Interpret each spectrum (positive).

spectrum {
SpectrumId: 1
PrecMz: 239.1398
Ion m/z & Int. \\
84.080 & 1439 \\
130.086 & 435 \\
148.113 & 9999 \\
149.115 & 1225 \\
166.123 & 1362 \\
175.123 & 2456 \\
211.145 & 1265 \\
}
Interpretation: Likely formula C12H18N2O3 ([M+H]+, ion C12H19N2O3+). RT = 2.6 min.
Annotated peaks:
84.080: C5H10N+ (loss of C7H9NO3)
130.086: C6H12NO2+ (loss of C6H7NO)
148.113: C10H14N+ (loss of C2H5NO3)
166.123: C10H16NO+ (loss of C2H3NO2)
175.123: C11H15N2+ (loss of CH2O2 + H2O)
211.145: C11H19N2O2+ (loss of CO)

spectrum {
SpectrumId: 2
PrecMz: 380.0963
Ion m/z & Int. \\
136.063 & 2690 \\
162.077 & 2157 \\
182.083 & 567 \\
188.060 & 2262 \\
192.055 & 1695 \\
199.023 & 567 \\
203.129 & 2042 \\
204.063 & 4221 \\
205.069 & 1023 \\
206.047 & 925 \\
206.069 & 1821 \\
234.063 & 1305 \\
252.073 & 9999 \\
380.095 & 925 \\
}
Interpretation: Likely formula C15H19NO9 ([M+Na]+, ion C15H19NNaO9+). This ion alone may not settle the call. RT = 0.7 min.
Annotated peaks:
162.077: C6H12NO4+
199.023: C6H8NaO6+ (loss of C9H11NO3)
204.063: C9H11NNaO3+ (loss of C6H8O6)
252.073: C8H14NO8+ (loss of C7H5NaO)
380.095: C15H19NNaO9+ (precursor)

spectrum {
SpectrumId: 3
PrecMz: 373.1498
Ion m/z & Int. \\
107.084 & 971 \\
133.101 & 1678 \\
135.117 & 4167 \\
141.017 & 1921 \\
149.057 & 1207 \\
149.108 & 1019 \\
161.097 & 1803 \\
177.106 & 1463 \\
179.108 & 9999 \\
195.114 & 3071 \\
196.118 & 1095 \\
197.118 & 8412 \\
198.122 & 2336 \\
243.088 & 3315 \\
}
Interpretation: Ion formula probably C17H25O9+. This ion alone may not settle the call. RT = 2.8 min

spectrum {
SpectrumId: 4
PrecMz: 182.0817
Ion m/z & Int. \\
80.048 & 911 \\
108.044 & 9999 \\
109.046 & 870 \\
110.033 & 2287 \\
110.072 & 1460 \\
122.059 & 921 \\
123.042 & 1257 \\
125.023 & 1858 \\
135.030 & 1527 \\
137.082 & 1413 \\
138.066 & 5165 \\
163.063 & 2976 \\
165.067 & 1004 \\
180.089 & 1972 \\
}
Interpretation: Ion formula probably C9H12NO3+. RT = 0.7 min.
Annotated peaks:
108.044: C6H6NO+ (loss of C3H6O2)
125.023: C6H5O3+ (loss of C3H7N)
163.063: C9H9NO2+•

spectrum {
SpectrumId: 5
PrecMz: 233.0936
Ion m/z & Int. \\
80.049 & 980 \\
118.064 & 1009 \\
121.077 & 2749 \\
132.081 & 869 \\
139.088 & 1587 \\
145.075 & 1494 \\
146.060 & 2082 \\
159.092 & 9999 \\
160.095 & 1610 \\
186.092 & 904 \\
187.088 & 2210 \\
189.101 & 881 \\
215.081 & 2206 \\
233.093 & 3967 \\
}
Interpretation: Ion formula probably C12H13N2O3+. The call may need more than this one scan. RT = 3.3 min.
Annotated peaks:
80.049: C5H6N+ (loss of C7H7NO3)
121.077: C7H9N2+ (loss of C5H4O3)
132.081: C9H10N+ (loss of C3H3NO3)
146.060: C9H8NO+ (loss of C3H5NO2)
159.092: C10H11N2+ (loss of C2H2O3)
233.093: C12H13N2O3+ (precursor)

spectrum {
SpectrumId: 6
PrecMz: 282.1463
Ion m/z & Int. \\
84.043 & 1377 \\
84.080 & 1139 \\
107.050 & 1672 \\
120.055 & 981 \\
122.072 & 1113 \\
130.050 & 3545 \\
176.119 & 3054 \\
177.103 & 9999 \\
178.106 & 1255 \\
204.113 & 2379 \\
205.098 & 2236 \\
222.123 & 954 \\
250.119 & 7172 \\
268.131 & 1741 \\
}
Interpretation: Likely formula C13H19N3O4 ([M+H]+, ion C13H20N3O4+). RT = 0.9 min.
Annotated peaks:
107.050: C7H7O+ (loss of C6H13N3O3)
122.072: C6H8N3+ (loss of C7H12O4)
130.050: C5H8NO3+ (loss of C8H12N2O)
176.119: C10H14N3+ (loss of C3H6O4)
177.103: C10H13N2O+ (loss of C3H7NO3)
204.113: C11H14N3O+ (loss of C2H6O3)
205.098: C11H13N2O2+ (loss of C2H7NO2)
250.119: C12H16N3O3+ (loss of CH4O)
268.131: C12H18N3O4+ (loss of CH2)

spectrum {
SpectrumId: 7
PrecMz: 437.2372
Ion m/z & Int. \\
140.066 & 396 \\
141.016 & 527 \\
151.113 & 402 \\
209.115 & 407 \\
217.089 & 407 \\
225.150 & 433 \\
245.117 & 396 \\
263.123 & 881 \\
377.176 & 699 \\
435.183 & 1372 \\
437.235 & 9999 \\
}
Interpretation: Ion formula probably C18H38NaO10+. This ion alone may not settle the call. RT = 3.1 min

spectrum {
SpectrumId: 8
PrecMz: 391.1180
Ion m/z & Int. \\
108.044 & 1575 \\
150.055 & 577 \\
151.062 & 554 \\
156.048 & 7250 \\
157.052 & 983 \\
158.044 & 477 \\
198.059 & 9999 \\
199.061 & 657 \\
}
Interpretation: Tentatively CSc1cc(NC(C)=O)ccc1OC1OC(C(=O)O)C(O)C(O)C1O or a related isomer (C15H19NO8S, [M+NH4]+). Likely class: Organooxygen compounds. RT = 1.2 min.
Candidates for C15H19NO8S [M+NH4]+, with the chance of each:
66% CSc1cc(NC(C)=O)ccc1OC1OC(C(=O)O)C(O)C(O)C1O
4% CSc1cc(OC2OC(C(=O)O)C(O)C(O)C2O)ccc1NC(C)=O (in silico)
30% not listed
Annotated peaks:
108.044: C6H6NO+
150.055: C8H8NO2+
156.048: C7H10NOS+
198.059: C9H12NO2S+ (loss of C6H11NO6)

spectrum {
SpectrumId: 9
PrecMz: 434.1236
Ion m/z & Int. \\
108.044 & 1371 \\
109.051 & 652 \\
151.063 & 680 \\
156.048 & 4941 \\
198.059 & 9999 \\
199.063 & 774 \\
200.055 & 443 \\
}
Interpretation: Ion formula probably C16H24N3O9S+. RT = 1.3 min.
Annotated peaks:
108.044: C6H6NO+
156.048: C7H10NOS+
198.059: C9H12NO2S+
200.055: C8H10NO5+

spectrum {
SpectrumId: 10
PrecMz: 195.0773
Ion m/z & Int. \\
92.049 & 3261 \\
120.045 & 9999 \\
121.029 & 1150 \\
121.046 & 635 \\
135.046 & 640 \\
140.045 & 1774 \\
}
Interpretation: [M+H]+ of C9H10N2O3, probably 4-Aminohippuric acid, Nc1ccc(C(=O)NCC(=O)O)cc1. RT = 0.8 min.
Candidates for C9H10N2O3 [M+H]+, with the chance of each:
81% 4-Aminohippuric acid, Nc1ccc(C(=O)NCC(=O)O)cc1
19% not listed
Annotated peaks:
92.049: C6H6N+ (*c1ccc(N)cc1)
120.045: C7H6NO+ (*C(=O)c1ccc(N)cc1)
121.029: C7H5O2+ (loss of C2H6N2O)

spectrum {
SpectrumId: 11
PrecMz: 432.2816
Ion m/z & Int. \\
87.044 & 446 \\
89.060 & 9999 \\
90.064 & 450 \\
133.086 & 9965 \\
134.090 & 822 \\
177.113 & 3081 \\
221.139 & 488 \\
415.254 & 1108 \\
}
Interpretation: [M+NH4]+ of C18H38O10, probably Nonaethylene glycol, OCCOCCOCCOCCOCCOCCOCCOCCOCCO. RT = 3.0 min.
Candidates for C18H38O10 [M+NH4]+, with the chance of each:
88% Nonaethylene glycol, OCCOCCOCCOCCOCCOCCOCCOCCOCCO
12% not listed
Annotated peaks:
87.044: C4H7O2+
89.060: C4H9O2+ (*CCOCCO)
133.086: C6H13O3+ (*CCOCCOCCO)
177.113: C8H17O4+ (*CCOCCOCCOCCO)
221.139: C10H21O5+ (*CCOCCOCCOCCOCCO)
415.254: C18H39O10+ (loss of NH3)

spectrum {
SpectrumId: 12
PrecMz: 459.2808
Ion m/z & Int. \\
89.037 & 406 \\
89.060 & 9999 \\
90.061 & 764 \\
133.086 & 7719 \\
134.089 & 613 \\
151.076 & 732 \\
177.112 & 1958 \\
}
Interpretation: [M+H]+ of C20H42O11, probably decaethylene glycol, OCCOCCOCCOCCOCCOCCOCCOCCOCCOCCO. Likely class: Organooxygen compounds. RT = 3.1 min.
Candidates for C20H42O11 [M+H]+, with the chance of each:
89% decaethylene glycol, OCCOCCOCCOCCOCCOCCOCCOCCOCCOCCO
11% not listed
Annotated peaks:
89.060: C4H9O2+ (*CCOCCO)
133.086: C6H13O3+ (*CCOCCOCCO)
151.076: C9H11O2+
177.112: C8H17O4+ (*CCOCCOCCOCCO)

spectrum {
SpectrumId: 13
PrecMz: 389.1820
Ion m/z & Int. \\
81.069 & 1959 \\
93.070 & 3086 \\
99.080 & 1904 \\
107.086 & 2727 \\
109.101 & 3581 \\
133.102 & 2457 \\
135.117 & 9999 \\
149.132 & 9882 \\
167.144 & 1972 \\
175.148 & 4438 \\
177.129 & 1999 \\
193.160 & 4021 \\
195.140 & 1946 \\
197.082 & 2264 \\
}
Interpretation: Ion formula probably C18H29O9+. RT = 3.6 min.
Annotated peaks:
93.070: C7H9+
99.080: C6H11O+
107.086: C8H11+
109.101: C8H13+
133.102: C10H13+
135.117: C10H15+
149.132: C11H17+
167.144: C11H19O+
175.148: C13H19+
193.160: C13H21O+ (loss of C5H8O8)

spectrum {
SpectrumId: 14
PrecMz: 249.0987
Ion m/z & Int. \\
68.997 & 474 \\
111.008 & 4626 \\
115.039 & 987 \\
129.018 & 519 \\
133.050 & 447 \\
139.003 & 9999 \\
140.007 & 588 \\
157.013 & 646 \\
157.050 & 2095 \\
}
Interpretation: Likely formula C10H16O7 ([M+H]+, ion C10H17O7+). Some main peaks are unassigned, so the spectrum may be mixed. RT = 3.1 min

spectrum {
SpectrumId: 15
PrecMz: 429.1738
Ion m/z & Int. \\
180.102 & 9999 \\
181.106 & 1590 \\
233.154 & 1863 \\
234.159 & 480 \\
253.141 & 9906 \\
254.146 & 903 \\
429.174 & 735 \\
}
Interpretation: The ion is C18H30NaO10+. This scan alone may not settle the call. RT = 3.7 min.
Annotated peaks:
233.154: C15H21O2+ (loss of C3H9NaO8)
253.141: C12H22NaO4+ (loss of C6H8O6)
429.174: C18H30NaO10+ (precursor)

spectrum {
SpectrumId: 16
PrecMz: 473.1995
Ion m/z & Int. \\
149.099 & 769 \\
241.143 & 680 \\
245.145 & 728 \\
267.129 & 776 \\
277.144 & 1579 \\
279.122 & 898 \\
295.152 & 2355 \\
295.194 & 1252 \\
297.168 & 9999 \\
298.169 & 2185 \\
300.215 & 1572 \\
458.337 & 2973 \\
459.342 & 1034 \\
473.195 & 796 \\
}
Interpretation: Losses from the precursor: C6H8O6 to 297.168. No formula scored well. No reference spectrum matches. RT = 3.6 min

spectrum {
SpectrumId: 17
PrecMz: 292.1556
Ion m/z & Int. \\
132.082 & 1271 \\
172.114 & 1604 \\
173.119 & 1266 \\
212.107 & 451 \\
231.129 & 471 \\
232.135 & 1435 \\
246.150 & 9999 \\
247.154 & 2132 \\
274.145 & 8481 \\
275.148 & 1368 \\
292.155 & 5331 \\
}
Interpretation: Likely formula C16H21NO4 ([M+H]+, ion C16H22NO4+). RT = 2.4 min.
Candidates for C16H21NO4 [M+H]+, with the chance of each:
21% O=C1CC2CC3C(=O)C4(O)N5CCCC13C4(C2)C(O)CC5
4% O=C1C=C2C(O)(CCCN3CCC4=CCC(O)CC423)CO1
75% not listed
Annotated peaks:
212.107: C14H14NO+ (loss of C2H8O3)
232.135: C14H18NO2+ (loss of C2H4O2)
246.150: C15H20NO2+ (loss of CH2O2)
274.145: C16H20NO3+ (loss of H2O)
292.155: C16H22NO4+ (precursor)

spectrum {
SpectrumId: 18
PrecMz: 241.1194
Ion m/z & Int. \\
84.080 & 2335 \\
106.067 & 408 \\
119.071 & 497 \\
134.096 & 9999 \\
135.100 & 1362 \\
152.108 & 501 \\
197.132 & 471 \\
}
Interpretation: Ion formula probably C11H17N2O4+. This scan alone may not settle the call. RT = 1.5 min.
Annotated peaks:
84.080: C5H10N+ (loss of C6H7NO4)
119.071: C5H11O3+ (loss of C6H6N2O)
134.096: C9H12N+ (loss of C2H5NO4)
152.108: C9H14NO+ (loss of C2H3NO3)

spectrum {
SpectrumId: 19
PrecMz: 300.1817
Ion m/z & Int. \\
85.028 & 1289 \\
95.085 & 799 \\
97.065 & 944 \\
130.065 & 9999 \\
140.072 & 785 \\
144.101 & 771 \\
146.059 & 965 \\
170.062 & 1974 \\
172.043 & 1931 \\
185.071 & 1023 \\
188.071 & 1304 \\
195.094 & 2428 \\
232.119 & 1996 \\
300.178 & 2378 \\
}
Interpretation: The ion is C15H26NO5+. This scan alone may not settle the call. RT = 2.5 min.
Annotated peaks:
85.028: C4H5O2+
97.065: C6H9O+
130.065: C9H8N+ (loss of C6H18O5)
140.072: C7H10NO2+ (loss of C8H16O3)
232.119: C10H18NO5+ (loss of C5H8)
300.178: C15H26NO5+ (precursor)

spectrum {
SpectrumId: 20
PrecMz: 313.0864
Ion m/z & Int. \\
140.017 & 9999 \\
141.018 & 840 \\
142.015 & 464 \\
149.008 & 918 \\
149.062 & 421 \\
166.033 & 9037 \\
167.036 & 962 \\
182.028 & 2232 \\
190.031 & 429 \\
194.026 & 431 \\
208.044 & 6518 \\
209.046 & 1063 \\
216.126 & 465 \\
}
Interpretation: [M+H]+ of C13H16N2O5S, probably Acetaminophen mercapturate, CC(=O)Nc1ccc(O)c(SCC(NC(C)=O)C(=O)O)c1. Likely class: Carboxylic acids and derivatives. RT = 1.7 min.
Candidates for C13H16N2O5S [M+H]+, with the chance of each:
72% Acetaminophen mercapturate, CC(=O)Nc1ccc(O)c(SCC(NC(C)=O)C(=O)O)c1
28% not listed
Annotated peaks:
140.017: C6H6NOS+ (loss of C7H11NO4)
166.033: C8H8NOS+ (loss of C5H9NO4)
182.028: C8H8NO2S+ (*Sc1cc(NC(C)=O)ccc1O)
208.044: C10H10NO2S+ (loss of C3H7NO3)

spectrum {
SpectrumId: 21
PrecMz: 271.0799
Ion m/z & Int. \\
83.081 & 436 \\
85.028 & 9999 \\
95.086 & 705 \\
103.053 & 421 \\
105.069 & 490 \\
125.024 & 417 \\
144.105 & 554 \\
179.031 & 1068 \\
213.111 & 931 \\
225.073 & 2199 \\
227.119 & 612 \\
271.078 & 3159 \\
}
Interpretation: Likely formula C10H16O7 ([M+Na]+, ion C10H16NaO7+). Likely class: Carboxylic acids and derivatives. This ion alone may not settle the call. RT = 3.1 min.
Annotated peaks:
85.028: C4H5O2+ (loss of C6H11NaO5)
95.086: C7H11+ (loss of C3H5NaO7)
105.069: C8H9+ (loss of C2H7NaO7)
125.024: C6H5O3+ (loss of C4H11NaO4)
179.031: C7H8NaO4+ (loss of C3H8O3)
225.073: C9H14NaO5+ (loss of CH2O2)
271.078: C10H16NaO7+ (precursor)

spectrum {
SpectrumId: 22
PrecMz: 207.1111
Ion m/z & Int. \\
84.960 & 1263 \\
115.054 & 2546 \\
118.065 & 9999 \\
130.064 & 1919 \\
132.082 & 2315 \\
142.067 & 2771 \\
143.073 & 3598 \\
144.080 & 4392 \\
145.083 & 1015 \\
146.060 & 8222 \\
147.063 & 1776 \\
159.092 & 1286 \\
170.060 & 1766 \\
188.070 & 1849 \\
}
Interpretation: The ion is C9H16N2NaO2+. This ion alone may not settle the call. Some main peaks are unassigned, so the spectrum may be mixed. RT = 0.9 min

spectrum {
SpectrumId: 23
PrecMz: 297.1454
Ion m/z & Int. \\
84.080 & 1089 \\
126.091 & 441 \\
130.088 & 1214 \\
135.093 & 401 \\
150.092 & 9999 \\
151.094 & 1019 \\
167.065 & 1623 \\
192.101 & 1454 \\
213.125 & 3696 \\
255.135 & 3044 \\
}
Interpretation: Likely formula C14H20N2O5 ([M+H]+, ion C14H21N2O5+). RT = 3.0 min.
Annotated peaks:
84.080: C5H10N+
126.091: C7H12NO+ (loss of C7H9NO4)
135.093: C8H11N2+ (loss of C6H10O5)
150.092: C9H12NO+ (loss of C5H9NO4)
213.125: C10H17N2O3+ (loss of C4H4O2)
255.135: C12H19N2O4+ (loss of C2H2O)

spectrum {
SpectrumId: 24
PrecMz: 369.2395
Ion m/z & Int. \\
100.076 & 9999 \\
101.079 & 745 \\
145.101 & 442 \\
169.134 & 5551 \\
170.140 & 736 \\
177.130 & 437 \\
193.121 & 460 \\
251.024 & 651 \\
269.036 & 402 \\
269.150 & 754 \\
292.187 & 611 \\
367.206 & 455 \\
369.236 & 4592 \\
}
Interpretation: Ion formula probably C19H33N2O5+. RT = 3.2 min.
Annotated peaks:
100.076: C5H10NO+
145.101: C11H13+
169.134: C9H17N2O+
269.150: C13H21N2O4+ (loss of C6H12O)
369.236: C19H33N2O5+ (precursor)

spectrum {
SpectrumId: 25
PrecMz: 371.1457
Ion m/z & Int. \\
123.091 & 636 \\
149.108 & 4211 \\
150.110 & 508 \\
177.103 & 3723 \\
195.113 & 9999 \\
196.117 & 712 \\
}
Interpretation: Ion formula probably C16H23N2O8+. This scan alone may not settle the call. RT = 2.4 min.
Annotated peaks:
149.108: C9H13N2+
177.103: C10H13N2O+ (loss of C6H10O7)
195.113: C10H15N2O2+ (loss of C6H8O6)

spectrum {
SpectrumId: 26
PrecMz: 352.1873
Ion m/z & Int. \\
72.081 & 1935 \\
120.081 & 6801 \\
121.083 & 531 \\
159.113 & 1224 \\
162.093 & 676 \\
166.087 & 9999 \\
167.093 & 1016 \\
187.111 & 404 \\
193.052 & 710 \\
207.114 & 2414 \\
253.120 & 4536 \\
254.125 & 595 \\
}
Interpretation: Tentatively Val-Ser-Phe, CC(C)C(N)C(=O)NC(CO)C(=O)NC(Cc1ccccc1)C(=O)O or a related isomer (C17H25N3O5, [M+H]+). Likely class: Polypeptides. RT = 2.5 min.
Candidates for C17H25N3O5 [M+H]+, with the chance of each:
55% Val-Ser-Phe, CC(C)C(N)C(=O)NC(CO)C(=O)NC(Cc1ccccc1)C(=O)O
45% not listed
Annotated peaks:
72.081: C4H10N+
120.081: C8H10N+
159.113: C7H15N2O2+ (loss of C10H11NO3)
166.087: C9H12NO2+ (loss of C8H14N2O3)
187.111: C13H15O+ (loss of C4H11N3O4)
207.114: C11H15N2O2+ (loss of C6H11NO3)
253.120: C12H17N2O4+ (loss of C5H9NO)

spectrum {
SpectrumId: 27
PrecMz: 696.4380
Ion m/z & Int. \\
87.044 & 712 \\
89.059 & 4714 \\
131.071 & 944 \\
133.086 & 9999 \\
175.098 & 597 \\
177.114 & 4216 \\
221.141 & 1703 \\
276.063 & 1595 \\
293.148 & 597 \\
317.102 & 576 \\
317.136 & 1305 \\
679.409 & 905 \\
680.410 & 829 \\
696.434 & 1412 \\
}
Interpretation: [M+NH4]+ of C30H62O16, probably HO-PEG15-OH, OCCOCCOCCOCCOCCOCCOCCOCCOCCOCCOCCOCCOCCOCCOCCO. RT = 3.6 min.
Candidates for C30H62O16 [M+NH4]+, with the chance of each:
83% HO-PEG15-OH, OCCOCCOCCOCCOCCOCCOCCOCCOCCOCCOCCOCCOCCOCCOCCO
17% not listed
Annotated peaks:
87.044: C4H7O2+
89.059: C4H9O2+ (*CCOCCO)
131.071: C6H11O3+
133.086: C6H13O3+ (*CCOCCOCCO)
221.141: C13H19NO2+•
276.063: C14H12O6+•
317.102: C17H17O6+
679.409: C30H63O16+ (loss of NH3)
680.410: C29H62NO16+ (loss of CH4)
696.434: C30H66NO16+ (precursor)

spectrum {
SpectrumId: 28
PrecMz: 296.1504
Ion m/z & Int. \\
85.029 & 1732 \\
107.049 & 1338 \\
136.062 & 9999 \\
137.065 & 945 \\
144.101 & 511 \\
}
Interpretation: The ion is C15H22NO5+. This scan alone may not settle the call. Some main peaks are unassigned, so the spectrum may be mixed. RT = 1.1 min

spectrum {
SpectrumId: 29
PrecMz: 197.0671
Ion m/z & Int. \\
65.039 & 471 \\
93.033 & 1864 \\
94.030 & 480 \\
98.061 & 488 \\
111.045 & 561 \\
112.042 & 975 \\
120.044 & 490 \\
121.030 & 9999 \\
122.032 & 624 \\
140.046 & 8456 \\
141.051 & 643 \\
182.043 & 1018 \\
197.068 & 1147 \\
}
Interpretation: Tentatively 1,7-dimethyluric acid, Cn1c(=O)[nH]c2[nH]c(=O)n(C)c2c1=O (C7H8N4O3, [M+H]+). RT = 0.9 min

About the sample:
Organism: Homo sapiens
Instrument: maXis
Treatment: before probiotic supplement
Material: urine
Method: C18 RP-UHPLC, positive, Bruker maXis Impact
Clinical group: pregnant
Dataset: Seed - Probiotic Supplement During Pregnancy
